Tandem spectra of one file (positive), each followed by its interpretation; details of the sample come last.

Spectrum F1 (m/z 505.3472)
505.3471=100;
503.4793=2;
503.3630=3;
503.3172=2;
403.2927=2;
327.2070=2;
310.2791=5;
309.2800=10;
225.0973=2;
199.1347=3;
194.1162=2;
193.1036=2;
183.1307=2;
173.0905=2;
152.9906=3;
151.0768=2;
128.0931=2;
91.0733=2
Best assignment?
Best ion formula, uncertain: C28H50NaO6+. A better scan would help confirm this. Retention 9.4 min.

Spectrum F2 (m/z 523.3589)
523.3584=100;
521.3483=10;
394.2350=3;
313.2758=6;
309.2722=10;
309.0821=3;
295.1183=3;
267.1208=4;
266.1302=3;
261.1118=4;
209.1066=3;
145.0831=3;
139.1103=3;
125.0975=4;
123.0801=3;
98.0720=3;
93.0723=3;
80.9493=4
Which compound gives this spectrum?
Best ion formula, uncertain: C30H51O7+. A better scan would help confirm this. Retention 9.1 min.

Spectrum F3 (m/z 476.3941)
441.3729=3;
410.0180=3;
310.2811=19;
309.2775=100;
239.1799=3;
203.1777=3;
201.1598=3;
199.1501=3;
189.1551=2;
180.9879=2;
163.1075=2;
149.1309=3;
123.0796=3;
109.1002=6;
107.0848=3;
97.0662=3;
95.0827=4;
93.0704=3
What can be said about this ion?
Likely formula C26H50O6 ([M+NH4]+, ion C26H54NO6+). Much of the strong signal is not assigned to this ion. Retention 9.0 min.

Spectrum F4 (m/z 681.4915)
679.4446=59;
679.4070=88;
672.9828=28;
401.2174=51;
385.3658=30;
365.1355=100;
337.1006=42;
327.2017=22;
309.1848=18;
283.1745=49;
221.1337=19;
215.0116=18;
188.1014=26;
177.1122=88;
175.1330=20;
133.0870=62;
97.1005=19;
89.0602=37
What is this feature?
Fragments with one fitting formula: 97.1005 C7H13+, 89.0602 C4H9O2+. Possible markers: 89.0602 (polyethylene glycol unit). Retention 9.3 min.

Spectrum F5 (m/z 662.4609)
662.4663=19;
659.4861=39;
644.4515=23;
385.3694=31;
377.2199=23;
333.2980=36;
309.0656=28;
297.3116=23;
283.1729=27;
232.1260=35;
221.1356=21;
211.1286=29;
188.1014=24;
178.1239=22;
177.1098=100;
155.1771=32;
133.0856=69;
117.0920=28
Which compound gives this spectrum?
Mass differences fit H2O to 644.4515. Fragments with one fitting formula: 133.0856 C6H13O3+. Possible markers: 133.0856 (polyethylene glycol unit). Retention 9.4 min.

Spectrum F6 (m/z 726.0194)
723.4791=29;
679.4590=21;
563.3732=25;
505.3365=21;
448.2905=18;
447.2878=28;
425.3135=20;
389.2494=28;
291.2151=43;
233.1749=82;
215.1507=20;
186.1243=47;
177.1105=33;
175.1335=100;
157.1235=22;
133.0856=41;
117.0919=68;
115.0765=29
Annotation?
Fragments with one fitting formula: 133.0856 C6H13O3+. Possible markers: 133.0856 (polyethylene glycol unit). Retention 9.3 min.

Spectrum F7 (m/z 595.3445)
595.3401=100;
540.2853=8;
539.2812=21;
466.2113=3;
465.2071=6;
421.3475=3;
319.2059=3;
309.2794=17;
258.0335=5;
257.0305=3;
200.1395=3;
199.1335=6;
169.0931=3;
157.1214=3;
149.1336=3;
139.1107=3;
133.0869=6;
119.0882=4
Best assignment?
Mass differences fit C4H8 to 539.2812. Retention 9.3 min.

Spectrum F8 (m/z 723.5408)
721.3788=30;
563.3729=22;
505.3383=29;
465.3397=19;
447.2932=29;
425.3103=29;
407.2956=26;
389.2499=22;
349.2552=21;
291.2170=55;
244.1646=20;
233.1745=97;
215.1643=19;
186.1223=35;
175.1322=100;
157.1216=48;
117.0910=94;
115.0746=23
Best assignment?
Fragments with one fitting formula: 117.0910 C6H13O2+. Retention 9.2 min.

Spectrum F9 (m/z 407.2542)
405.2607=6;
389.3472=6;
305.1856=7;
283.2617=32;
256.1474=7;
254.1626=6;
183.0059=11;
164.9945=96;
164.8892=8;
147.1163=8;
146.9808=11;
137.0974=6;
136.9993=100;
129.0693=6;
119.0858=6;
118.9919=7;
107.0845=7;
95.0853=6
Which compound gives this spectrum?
Fragments with one fitting formula: 147.1163 C11H15+, 129.0693 C10H9+, 119.0858 C9H11+, 107.0845 C8H11+, 95.0853 C7H11+. Retention 8.9 min.

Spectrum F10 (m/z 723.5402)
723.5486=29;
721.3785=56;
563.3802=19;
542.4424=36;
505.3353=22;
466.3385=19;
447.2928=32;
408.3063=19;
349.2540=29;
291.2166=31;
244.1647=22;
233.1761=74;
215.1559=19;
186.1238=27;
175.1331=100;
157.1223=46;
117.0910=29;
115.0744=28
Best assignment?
Fragments with one fitting formula: 157.1223 C9H17O2+, 117.0910 C6H13O2+. Retention 9.2 min.

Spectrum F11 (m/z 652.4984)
338.1049=5;
337.1030=26;
310.2812=19;
309.2779=100 <C20H37O2+>;
133.0856=5;
89.0598=3
What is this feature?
[M+NH4]+ of C34H66O10; a weak lead is CCCCCCCCC=CCCCCCCCC(=O)OCCOCCOCCOCCOCCOCCOCCOCCO or something close to it. Likely class: Fatty Acyls. Estimated probability 0.59. Retention 8.8 min.
Possible structures for C34H66O10 [M+NH4]+ (probability): CCCCCCCCC=CCCCCCCCC(=O)OCCOCCOCCOCCOCCOCCOCCOCCO 59% | other 41%

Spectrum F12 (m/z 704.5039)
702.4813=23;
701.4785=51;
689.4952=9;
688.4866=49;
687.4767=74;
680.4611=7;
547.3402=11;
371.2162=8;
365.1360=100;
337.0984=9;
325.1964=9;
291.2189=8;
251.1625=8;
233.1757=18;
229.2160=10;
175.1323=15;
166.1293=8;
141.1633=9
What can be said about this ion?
Mass differences fit NH3 to 687.4767. Fragments with one fitting formula: 141.1633 C10H21+. Ranked ion formulas (unconfirmed): C39H71NNaO8+ (77% of fragment height). Retention 8.9 min.

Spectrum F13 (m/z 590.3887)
587.4427=3;
369.1577=2;
313.0926=2;
275.0397=5 <C10H11O9+>;
259.0319=3;
258.0329=15;
257.0280=100 <C10H9O8+>;
240.0223=3;
239.0180=17 <C10H7O7+>;
211.0233=16 <C9H7O6+>;
209.0069=3;
193.0151=2;
183.0297=7;
167.0338=4 <C8H7O4+>;
165.0167=7
Which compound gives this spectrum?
Best ion formula, uncertain: C30H56NO10+. Estimated probability 0.69. Retention 9.2 min.

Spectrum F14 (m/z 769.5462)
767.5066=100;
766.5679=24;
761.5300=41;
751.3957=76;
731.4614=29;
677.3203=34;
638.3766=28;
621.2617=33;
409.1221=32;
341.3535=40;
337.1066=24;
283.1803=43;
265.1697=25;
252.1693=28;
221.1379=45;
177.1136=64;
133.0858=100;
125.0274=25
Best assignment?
Best ion formula, uncertain: C42H78N2O8P+. Another ion of the same compound would help confirm this. Retention 9.2 min.

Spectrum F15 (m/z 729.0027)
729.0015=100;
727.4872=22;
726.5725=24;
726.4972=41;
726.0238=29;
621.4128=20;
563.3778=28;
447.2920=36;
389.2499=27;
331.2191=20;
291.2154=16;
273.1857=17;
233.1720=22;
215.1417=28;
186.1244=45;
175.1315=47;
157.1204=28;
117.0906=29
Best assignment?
Fragments with one fitting formula: 117.0906 C6H13O2+. Retention 9.2 min.

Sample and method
Organism: Homo sapiens
MS platform: maXis
Study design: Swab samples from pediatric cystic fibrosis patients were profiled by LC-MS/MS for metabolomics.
Clinical group: pediatric cystic fibrosis
Method: maXis LC-MS/MS
Data set: Pediatric CF samples
Keywords: Cystic fibrosis, pediatric
